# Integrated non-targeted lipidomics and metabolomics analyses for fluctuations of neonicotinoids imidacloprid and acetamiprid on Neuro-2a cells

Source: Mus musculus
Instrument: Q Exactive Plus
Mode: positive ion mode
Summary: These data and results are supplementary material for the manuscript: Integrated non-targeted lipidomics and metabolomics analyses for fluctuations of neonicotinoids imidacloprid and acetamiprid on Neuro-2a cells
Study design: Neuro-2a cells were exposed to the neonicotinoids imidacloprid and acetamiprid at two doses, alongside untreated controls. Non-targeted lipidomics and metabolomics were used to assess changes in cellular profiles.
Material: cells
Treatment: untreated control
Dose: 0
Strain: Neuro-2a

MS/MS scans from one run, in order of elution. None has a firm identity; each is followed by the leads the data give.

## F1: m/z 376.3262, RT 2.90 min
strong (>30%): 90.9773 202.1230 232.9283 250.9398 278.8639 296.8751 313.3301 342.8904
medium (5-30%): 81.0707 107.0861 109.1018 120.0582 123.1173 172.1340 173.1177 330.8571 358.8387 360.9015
Low-mass fragments fit 172.1340 C9H18NO2+, 109.1018 C8H13+, 107.0861 C8H11+, 81.0707 C6H9+. No formula scored well. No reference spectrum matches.

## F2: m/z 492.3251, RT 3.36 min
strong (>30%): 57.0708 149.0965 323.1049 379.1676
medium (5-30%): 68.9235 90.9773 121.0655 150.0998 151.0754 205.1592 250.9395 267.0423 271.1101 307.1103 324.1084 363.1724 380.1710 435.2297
Best ion formula, uncertain: C28H47NO4P+.

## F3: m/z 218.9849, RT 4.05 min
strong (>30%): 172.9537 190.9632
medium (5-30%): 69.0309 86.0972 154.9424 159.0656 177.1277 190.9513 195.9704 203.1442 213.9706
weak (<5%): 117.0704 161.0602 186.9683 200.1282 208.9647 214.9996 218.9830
Likely iron adduct ion: FeC8H7N2O2+.

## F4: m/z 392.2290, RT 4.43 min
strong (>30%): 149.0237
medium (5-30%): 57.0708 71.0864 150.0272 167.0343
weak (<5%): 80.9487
Best ion formula, uncertain: C18H34NO8+. This spectrum alone may not be enough to confirm it.
Assigned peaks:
- 167.0343 C8H7O4+
- 149.0237 C8H5O3+
- 71.0864 C5H11+
- 57.0708 C4H9+

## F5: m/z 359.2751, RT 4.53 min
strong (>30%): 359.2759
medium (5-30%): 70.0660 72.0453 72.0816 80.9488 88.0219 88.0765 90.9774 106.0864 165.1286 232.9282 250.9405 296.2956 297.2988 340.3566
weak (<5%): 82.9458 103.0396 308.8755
Low-mass fragments fit 106.0864 C4H12NO2+, 103.0396 C4H7O3+, 88.0765 C4H10NO+, 72.0816 C4H10N+, 72.0453 C3H6NO+, 70.0660 C4H8N+. Often a marker: 70.0660 (proline immonium); isomers are possible. No formula scored well. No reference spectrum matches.

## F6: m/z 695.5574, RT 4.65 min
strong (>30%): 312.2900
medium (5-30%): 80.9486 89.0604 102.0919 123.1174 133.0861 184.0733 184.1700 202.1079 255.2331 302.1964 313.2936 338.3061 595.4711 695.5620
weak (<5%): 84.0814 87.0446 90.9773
Low-mass fragments fit 102.0919 C5H12NO+, 89.0604 C4H9O2+. Often a marker: 89.0604 (polyethylene glycol unit); isomers are possible. No formula scored well. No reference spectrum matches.

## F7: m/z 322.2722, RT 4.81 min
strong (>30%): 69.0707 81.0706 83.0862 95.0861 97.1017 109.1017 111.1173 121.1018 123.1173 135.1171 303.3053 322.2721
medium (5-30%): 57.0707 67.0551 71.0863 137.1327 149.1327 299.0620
Tentatively Palmitoylethanolamide, CCCCCCCCCCCCCCCC(=O)NCCO or a related isomer (C18H37NO2, [M+Na]+). This ion alone may not settle the call.
Assigned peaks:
- 322.2721 precursor
- 149.1327 C11H17+
- 137.1327 C10H17+
- 135.1171 C10H15+
- 121.1018 C9H13+
- 111.1173 C8H15+
- 109.1017 C8H13+
- 97.1017 C7H13+
- 95.0861 C7H11+
- 83.0862 C6H11+
- 81.0706 C6H9+
- 71.0863 C5H11+
- 69.0707 C5H9+
- 67.0551 C5H7+
- 57.0707 C4H9+

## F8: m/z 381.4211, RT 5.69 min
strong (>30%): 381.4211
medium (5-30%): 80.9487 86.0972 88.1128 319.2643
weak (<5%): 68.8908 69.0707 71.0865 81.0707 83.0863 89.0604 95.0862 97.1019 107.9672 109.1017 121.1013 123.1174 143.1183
Low-mass fragments fit 121.1013 C9H13+, 109.1017 C8H13+, 97.1019 C7H13+, 95.0862 C7H11+, 89.0604 C4H9O2+, 88.1128 C5H14N+, 86.0972 C5H12N+, 83.0863 C6H11+, 81.0707 C6H9+, 71.0865 C5H11+, 69.0707 C5H9+. Often a marker: 86.0972 (leucine or isoleucine immonium); isomers are possible. No formula scored well. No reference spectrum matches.

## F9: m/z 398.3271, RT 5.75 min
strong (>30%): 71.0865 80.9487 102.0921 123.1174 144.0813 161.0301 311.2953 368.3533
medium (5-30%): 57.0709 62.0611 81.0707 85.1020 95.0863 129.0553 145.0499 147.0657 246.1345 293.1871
Best ion formula, uncertain: C23H44NO4+.
Assigned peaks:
- 311.2953 C20H39O2+
- 147.0657 C6H11O4+
- 145.0499 C6H9O4+
- 144.0813 C10H10N+
- 129.0553 C6H9O3+
- 102.0921 C5H12NO+
- 95.0863 C7H11+
- 85.1020 C6H13+
- 81.0707 C6H9+
- 71.0865 C5H11+
- 62.0611 C2H8NO+
- 57.0709 C4H9+

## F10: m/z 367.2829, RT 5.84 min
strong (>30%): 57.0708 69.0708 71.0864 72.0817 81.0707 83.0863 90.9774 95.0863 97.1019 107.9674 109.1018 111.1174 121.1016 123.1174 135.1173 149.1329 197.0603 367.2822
Low-mass fragments fit 149.1329 C11H17+, 135.1173 C10H15+, 121.1016 C9H13+, 111.1174 C8H15+, 109.1018 C8H13+, 97.1019 C7H13+, 95.0863 C7H11+, 83.0863 C6H11+, 81.0707 C6H9+, 72.0817 C4H10N+, 71.0864 C5H11+, 69.0708 C5H9+, 57.0708 C4H9+. No formula scored well. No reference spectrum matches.

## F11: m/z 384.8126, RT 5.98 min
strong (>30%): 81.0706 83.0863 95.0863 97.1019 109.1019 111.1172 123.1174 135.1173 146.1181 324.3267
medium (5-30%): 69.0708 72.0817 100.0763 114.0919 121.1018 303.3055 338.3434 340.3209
Low-mass fragments fit 135.1173 C10H15+, 121.1018 C9H13+, 114.0919 C6H12NO+, 111.1172 C8H15+, 109.1019 C8H13+, 100.0763 C5H10NO+, 97.1019 C7H13+, 95.0863 C7H11+, 83.0863 C6H11+, 81.0706 C6H9+, 72.0817 C4H10N+, 69.0708 C5H9+. No formula scored well. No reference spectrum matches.

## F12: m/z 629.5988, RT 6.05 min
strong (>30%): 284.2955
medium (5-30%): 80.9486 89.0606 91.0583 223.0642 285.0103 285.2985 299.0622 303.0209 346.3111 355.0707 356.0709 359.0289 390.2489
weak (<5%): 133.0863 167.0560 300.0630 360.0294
Low-mass fragments fit 89.0606 C4H9O2+. Candidate ion formulas, none certain: C41H77N2O2+ 0.20. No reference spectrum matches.

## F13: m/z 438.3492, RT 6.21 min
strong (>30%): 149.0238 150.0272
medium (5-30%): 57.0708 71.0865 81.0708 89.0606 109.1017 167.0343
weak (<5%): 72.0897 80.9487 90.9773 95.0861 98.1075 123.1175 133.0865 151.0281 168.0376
Low-mass fragments fit 109.1017 C8H13+, 89.0606 C4H9O2+, 81.0708 C6H9+, 71.0865 C5H11+, 57.0708 C4H9+. No formula scored well. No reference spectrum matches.

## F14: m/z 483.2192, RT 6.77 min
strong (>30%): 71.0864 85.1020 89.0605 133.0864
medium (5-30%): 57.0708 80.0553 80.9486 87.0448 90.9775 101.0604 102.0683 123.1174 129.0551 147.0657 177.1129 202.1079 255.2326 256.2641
Candidate ion formulas, none certain: C19H35N2O12+ 0.70. Assuming C19H35N2O12+: assigned ions: 255.2326 C16H31O2+, 202.1079 C9H16NO4+, 177.1129 C8H17O4+, 147.0657 C6H11O4+, 133.0864 C6H13O3+, 129.0551 C6H9O3+, 101.0604 C5H9O2+, 89.0605 C4H9O2+, 87.0448 C4H7O2+, 85.1020 C6H13+, 71.0864 C5H11+, 57.0708 C4H9+. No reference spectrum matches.

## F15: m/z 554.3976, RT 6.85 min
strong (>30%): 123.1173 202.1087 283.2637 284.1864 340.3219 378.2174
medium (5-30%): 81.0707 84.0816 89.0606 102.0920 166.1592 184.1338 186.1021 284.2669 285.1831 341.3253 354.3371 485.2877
Low-mass fragments fit 166.1592 C11H20N+, 102.0920 C5H12NO+, 89.0606 C4H9O2+, 84.0816 C5H10N+, 81.0707 C6H9+. Often a marker: 84.0816 (lysine or pipecolate immonium); isomers are possible. No formula scored well. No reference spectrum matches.

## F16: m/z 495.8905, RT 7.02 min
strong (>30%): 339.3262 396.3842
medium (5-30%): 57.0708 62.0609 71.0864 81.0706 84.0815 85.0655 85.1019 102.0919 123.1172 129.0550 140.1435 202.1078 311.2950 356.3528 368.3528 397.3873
Low-mass fragments fit 140.1435 C9H18N+, 102.0919 C5H12NO+, 85.1019 C6H13+, 85.0655 C5H9O+, 84.0815 C5H10N+, 81.0706 C6H9+, 71.0864 C5H11+, 62.0609 C2H8NO+, 57.0708 C4H9+. No formula scored well. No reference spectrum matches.

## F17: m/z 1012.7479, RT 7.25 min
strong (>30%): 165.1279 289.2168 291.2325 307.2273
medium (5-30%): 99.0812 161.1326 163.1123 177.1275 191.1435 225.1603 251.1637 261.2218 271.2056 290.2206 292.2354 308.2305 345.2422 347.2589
Low-mass fragments fit 161.1326 C12H17+, 99.0812 C6H11O+. No formula scored well. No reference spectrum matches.

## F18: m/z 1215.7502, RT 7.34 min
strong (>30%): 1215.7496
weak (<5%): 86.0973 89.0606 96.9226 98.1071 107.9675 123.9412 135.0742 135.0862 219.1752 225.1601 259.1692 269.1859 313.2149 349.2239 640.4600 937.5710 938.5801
Low-mass fragments fit 89.0606 C4H9O2+, 86.0973 C5H12N+. Often a marker: 89.0606 (polyethylene glycol unit); isomers are possible. No formula scored well. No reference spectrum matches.

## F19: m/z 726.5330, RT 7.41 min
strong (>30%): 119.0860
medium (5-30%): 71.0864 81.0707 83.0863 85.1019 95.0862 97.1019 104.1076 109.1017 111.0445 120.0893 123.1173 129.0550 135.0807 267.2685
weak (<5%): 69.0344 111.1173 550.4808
Candidate ion formulas, none certain: C44H72NO7+ 0.57. If right, neutral C44H71NO7, [M+H]+. Assuming C44H72NO7+: peaks explained: 267.2685 C18H35O+, 135.0807 C9H11O+, 129.0550 C6H9O3+, 119.0860 C9H11+, 111.1173 C8H15+, 111.0445 C6H7O2+, 109.1017 C8H13+, 104.1076 C5H14NO+, 97.1019 C7H13+, 95.0862 C7H11+, 85.1019 C6H13+, 83.0863 C6H11+, 81.0707 C6H9+, 71.0864 C5H11+, 69.0344 C4H5O+. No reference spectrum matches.

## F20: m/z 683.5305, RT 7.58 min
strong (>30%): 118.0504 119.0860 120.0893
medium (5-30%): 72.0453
Low-mass fragments fit 119.0860 C9H11+, 118.0504 C4H8NO3+, 72.0453 C3H6NO+. No formula scored well. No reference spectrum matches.

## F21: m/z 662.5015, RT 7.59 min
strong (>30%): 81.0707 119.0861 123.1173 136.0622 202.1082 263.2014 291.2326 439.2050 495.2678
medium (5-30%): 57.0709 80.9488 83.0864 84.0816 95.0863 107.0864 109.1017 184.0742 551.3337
Best ion formula, uncertain: C39H68NO7+. This ion alone may not settle the call.
Assigned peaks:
- 291.2326 C19H31O2+
- 263.2014 C17H27O2+
- 202.1082 C9H16NO4+
- 184.0742 C9H12O4+•
- 119.0861 C9H11+
- 109.1017 C8H13+
- 107.0864 C8H11+
- 95.0863 C7H11+
- 83.0864 C6H11+
- 81.0707 C6H9+
- 57.0709 C4H9+

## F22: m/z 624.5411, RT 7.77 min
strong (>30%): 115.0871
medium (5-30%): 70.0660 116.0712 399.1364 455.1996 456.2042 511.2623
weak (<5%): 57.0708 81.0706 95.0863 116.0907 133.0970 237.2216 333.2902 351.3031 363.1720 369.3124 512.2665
C37H71N2O5+; most likely C37H70N2O5 as [M+H]+. No structure assigned. Likely class: Carboxylic acids and derivatives. The selected precursor is its M+1 isotope peak.

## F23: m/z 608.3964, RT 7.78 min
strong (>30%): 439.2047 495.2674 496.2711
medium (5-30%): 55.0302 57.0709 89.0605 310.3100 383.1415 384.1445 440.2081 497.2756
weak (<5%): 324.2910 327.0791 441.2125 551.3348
C38H56O4P+; most likely C38H55O4P as [M+H]+. No structure assigned. The selected precursor is its M+1 isotope peak.

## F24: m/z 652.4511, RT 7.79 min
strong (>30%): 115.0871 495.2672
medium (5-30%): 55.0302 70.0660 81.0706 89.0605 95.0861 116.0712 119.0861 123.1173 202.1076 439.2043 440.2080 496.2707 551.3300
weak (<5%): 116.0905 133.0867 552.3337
Low-mass fragments fit 119.0861 C9H11+, 116.0712 C5H10NO2+, 115.0871 C5H11N2O+, 95.0861 C7H11+, 89.0605 C4H9O2+, 81.0706 C6H9+, 70.0660 C4H8N+. No formula scored well. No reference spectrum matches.

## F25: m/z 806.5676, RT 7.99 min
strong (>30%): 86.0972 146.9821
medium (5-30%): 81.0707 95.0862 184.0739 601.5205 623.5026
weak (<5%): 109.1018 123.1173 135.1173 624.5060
C44H82NNaO8P+; most likely C44H82NO8P as [M+Na]+. No structure assigned.
Assigned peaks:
- 146.9821 C2H5NaO4P+
- 109.1018 C8H13+
- 95.0862 C7H11+
- 86.0972 C5H12N+
- 81.0707 C6H9+
